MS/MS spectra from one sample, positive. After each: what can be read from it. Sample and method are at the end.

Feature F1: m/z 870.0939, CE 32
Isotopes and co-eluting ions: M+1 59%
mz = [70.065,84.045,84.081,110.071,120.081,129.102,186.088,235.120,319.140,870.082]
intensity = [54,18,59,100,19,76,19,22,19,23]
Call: Low-mass fragments fit 129.102 C6H13N2O+, 120.081 C8H10N+, 110.071 C5H8N3+, 84.081 C5H10N+, 84.045 C4H6NO+, 70.065 C4H8N+. Often a marker: 120.081 (phenylalanine immonium), 110.071 (histidine immonium), 84.081 (lysine or pipecolate immonium); isomers are possible. RT = 5.3 min

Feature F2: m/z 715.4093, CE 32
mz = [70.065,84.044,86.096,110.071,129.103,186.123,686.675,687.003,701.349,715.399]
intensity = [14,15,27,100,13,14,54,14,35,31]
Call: Low-mass fragments fit 129.103 C6H13N2O+, 110.071 C5H8N3+, 86.096 C5H12N+, 84.044 C4H6NO+, 70.065 C4H8N+. Often a marker: 110.071 (histidine immonium), 86.096 (leucine or isoleucine immonium); isomers are possible. The spectrum may be mixed. RT = 5.3 min

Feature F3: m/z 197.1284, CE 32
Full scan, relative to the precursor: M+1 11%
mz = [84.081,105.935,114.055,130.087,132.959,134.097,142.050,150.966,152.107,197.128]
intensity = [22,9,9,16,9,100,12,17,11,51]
annotation = ["C5H10N+","","C5H8NO2+","C6H12NO2+","","C9H12N+","","","C9H14NO+","C10H17N2O2+ (precursor)"]
Call: Tentatively alpha-Amino-1H-pyrrole-1-hexanoic acid, NC(CCCCn1cccc1)C(=O)O or a related isomer (C10H16N2O2, [M+H]+). Class: Carboxylic acids and derivatives. (p = 0.51). RT = 5.3 min.
Structure candidates for C10H16N2O2 [M+H]+, most likely first: alpha-Amino-1H-pyrrole-1-hexanoic acid, NC(CCCCn1cccc1)C(=O)O, p=16%; 2-amino-6-(1H-pyrrol-2-yl)hexanoic acid, NC(CCCCc1ccc[nH]1)C(=O)O, p=3%; other, p=81%

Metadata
Source: Homo sapiens
Acquired on: Thermo Q Exactive HF-X Orbitrap
Preparation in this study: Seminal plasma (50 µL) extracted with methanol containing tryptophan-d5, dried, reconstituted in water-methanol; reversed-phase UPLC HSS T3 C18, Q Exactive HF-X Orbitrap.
This injection: birth outcome: Live birth; material: seminal plasma; clinical group: normal semen quality; chromatography: Reversed phase; Acquity UPLC HSS T3 C18 (100 x 2.1mm, 1.8um); seminal quality: NSQ
Dataset: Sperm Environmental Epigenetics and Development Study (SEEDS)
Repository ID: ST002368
